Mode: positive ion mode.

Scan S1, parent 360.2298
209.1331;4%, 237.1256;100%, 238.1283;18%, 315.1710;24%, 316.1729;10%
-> Mass differences fit C2H7N to 315.1710. Ranked ion formulas (unconfirmed): C18H35NO4P+ (score 0.15, explains 49%). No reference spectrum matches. It comes off at 5.4 min.

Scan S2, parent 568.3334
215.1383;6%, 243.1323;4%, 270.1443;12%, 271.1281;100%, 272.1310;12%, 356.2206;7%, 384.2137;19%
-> Formula: undetermined. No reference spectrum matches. It comes off at 6.8 min.

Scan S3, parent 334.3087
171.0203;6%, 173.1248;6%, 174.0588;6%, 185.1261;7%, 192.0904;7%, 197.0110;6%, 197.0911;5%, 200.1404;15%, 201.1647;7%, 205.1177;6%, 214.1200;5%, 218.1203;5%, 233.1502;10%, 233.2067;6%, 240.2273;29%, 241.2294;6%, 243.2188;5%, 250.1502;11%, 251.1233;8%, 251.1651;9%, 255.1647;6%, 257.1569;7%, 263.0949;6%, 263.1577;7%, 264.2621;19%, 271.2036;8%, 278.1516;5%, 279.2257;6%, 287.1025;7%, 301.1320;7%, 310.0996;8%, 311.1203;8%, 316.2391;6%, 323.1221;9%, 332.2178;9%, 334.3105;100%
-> Ion formula probably C22H40NO+. This scan alone may not settle the call. It comes off at 5.4 min.

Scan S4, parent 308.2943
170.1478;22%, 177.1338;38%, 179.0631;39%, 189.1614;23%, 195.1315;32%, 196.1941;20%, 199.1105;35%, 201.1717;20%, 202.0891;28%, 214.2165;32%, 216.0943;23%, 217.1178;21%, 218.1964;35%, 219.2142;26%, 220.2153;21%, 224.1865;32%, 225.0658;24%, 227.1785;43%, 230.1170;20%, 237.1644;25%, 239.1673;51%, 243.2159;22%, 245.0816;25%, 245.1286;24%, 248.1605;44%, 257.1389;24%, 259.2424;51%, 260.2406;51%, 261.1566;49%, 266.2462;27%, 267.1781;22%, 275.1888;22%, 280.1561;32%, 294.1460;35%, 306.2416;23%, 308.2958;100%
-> Ion formula probably C20H38NO+. Much of the strong signal is not assigned to this ion. It comes off at 7.0 min.

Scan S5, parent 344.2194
180.0863;4%, 180.1382;42% <C11H18NO+>, 182.1553;11%, 183.1557;5%, 197.0939;43% <C12H14NaO+>, 198.1021;8%, 198.1471;10% <C9H21NNaO2+>, 200.1421;33%, 201.0892;7% <C11H14NaO2+>, 208.1323;21% <C12H18NO2+>, 210.1120;6% <C11H16NO3+>, 211.1477;14% <C16H19+>, 212.1472;8%, 213.1605;6%, 221.1289;5%, 224.1182;4%, 225.0902;19%, 225.1373;7%, 226.1416;70% <C10H21NNaO3+>, 227.1460;11%, 239.1407;19% <C15H20NaO+>, 240.1449;6%, 242.1519;15% <C14H21NNaO+>, 253.1524;7%, 257.1509;4% <C15H22NaO2+>, 262.1580;17%, 264.1729;85%, 265.1758;12%, 270.1466;44% <C15H21NNaO2+>, 271.1504;9%, 281.1541;7%, 283.1908;11% <C17H26NNaO+•>, 298.2152;100% <C18H29NNaO+>, 299.2165;18%, 300.2198;6%, 326.2108;13%
-> Ion formula probably C19H31NNaO3+. Another ion of the same compound would help confirm this. (p = 0.58). It comes off at 5.7 min.

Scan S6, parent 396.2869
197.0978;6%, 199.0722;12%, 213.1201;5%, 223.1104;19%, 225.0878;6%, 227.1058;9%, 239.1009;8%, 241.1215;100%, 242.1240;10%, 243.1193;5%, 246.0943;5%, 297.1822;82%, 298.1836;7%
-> Ranked ion formulas (unconfirmed): C19H43NO5P+ (score 0.11, explains 29%). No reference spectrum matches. It comes off at 5.5 min.

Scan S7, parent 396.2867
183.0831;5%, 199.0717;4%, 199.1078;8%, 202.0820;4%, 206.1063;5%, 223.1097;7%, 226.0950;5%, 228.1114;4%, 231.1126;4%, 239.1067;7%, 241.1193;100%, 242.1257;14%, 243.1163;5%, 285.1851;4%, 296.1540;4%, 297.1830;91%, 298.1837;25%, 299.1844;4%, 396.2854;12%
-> Ranked ion formulas (unconfirmed): C19H43NO5P+ (score 0.50, explains 45%). Top candidate: [M+H]+ of C19H42NO5P. If C19H43NO5P+: fragment formulas: 297.1830 C13H30O5P+, 241.1193 C9H22O5P+, 223.1097 C9H20O4P+. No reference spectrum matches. It comes off at 5.5 min.

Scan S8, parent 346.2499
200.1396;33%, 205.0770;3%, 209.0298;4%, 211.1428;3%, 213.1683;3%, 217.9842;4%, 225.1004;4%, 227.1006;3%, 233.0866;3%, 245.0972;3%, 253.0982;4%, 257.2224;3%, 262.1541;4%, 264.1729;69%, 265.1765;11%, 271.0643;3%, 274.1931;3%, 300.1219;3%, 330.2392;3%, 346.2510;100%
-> Ranked ion formulas (unconfirmed): C18H37NO3P+ (score 0.10, explains 33%). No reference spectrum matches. It comes off at 5.8 min.

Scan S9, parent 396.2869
203.1404;4%, 244.1102;15%, 295.2047;4% <C21H27O+>, 297.1833;100% <C20H25O2+>, 298.1917;14% <C20H26O2+•>
-> Ion formula probably C26H38NO2+. This scan alone may not settle the call. (p = 0.78). It comes off at 5.4 min.

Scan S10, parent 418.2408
173.0792;89%, 174.0849;6%, 175.0805;5%, 193.0941;5%, 203.0725;4%, 204.0837;5%, 211.1289;15%, 215.0064;4%, 225.0999;4%, 226.0904;6%, 231.0728;5%, 248.1143;5%, 251.1195;6%, 251.1410;4%, 255.1570;62%, 256.1607;10%, 257.1660;6%, 258.1570;5%, 258.1941;5%, 267.1120;6%, 273.1689;46% <C14H25O5+>, 274.1745;9%, 275.1597;9%, 276.1906;4%, 279.0771;5%, 285.0970;7%, 295.2566;4%, 304.0790;5%, 311.2125;6%, 316.0620;5%, 318.1279;5%, 332.2131;7%, 334.1550;5%, 341.1385;5%, 401.2158;100% <C20H33O8+>, 402.2135;26% <C19H32NO8+>
-> Ion formula probably C20H36NO8+. This scan alone may not settle the call. (p = 0.70). It comes off at 5.9 min.

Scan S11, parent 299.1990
169.0992;4%, 173.1311;4%, 183.1153;17%, 184.1132;4%, 185.1311;6%, 186.1361;5%, 195.1169;5% <C15H15+>, 197.1313;28% <C15H17+>, 198.1392;5%, 210.1374;11%, 211.1088;6%, 211.1462;47%, 212.1489;16%, 213.1631;20% <C16H21+>, 216.0465;4%, 221.1300;8%, 222.1397;6%, 223.1437;5%, 225.1602;7%, 238.1682;8%, 253.1938;100% <C19H25+>, 254.1959;17%, 281.0528;5%, 297.1094;4%, 299.1982;10% <precursor>
-> Composition C20H27O2+; not identified further. This scan alone may not settle the call. (p = 0.95). It comes off at 6.2 min.

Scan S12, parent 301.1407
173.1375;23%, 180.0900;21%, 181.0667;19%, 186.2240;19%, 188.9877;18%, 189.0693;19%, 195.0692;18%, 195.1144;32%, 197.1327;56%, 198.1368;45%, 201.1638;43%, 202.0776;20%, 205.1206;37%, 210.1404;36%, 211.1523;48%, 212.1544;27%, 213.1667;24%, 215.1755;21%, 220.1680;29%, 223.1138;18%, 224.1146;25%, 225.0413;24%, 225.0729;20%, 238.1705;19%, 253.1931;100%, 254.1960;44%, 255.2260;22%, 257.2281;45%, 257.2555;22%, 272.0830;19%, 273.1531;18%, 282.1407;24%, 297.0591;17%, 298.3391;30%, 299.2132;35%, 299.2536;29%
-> Ion formula probably C16H22NaO4+. This scan alone may not settle the call. Much of the strong signal is not assigned to this ion. It comes off at 7.0 min.

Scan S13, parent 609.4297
183.1477;16%, 197.1270;7%, 201.1596;12% <C10H21N2O2+>, 211.1424;59% <C9H17N5O+•>, 212.1437;8%, 215.1743;4% <C11H23N2O2+>, 310.2093;9%, 323.2437;5%, 324.2249;100%, 325.2290;27%, 381.2864;5% <C20H37N4O3+>, 409.2743;26%
-> Likely formula C31H56N6O6 ([M+H]+, ion C31H57N6O6+). (p = 0.81). It comes off at 6.1 min.
Chance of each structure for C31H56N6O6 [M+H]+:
  CCC(C)C(NC(=O)C1CCCN1)C(=O)NC(CC(C)C)C(=O)NC(C)(C)C(=O)N1CCCC1C(=O)NC(CO)C(C)C (13%)
  something else (87%)

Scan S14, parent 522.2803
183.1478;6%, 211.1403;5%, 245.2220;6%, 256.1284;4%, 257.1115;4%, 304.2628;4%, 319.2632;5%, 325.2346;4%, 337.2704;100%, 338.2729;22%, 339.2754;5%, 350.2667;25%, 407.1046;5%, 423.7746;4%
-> Composition C24H45NO9P+; not identified further. This scan alone may not settle the call. It comes off at 6.1 min.

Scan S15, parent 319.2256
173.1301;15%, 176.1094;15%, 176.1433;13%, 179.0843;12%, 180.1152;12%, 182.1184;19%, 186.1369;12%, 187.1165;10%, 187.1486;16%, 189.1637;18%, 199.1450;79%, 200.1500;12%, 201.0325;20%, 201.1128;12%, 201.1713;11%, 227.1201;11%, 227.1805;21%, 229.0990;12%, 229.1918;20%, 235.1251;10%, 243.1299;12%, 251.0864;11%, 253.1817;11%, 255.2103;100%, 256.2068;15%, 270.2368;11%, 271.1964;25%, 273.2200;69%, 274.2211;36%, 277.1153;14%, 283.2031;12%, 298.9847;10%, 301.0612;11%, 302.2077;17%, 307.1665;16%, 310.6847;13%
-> Ion formula probably C20H31O3+. Much of the strong signal is not assigned to this ion. It comes off at 6.0 min.

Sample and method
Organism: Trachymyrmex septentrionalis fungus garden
Acquired on: maXis
Method: C18 reversed phase, ESI, maXis Q-TOF
Material: fungus garden
Extract: dichloromethane/methanol
Data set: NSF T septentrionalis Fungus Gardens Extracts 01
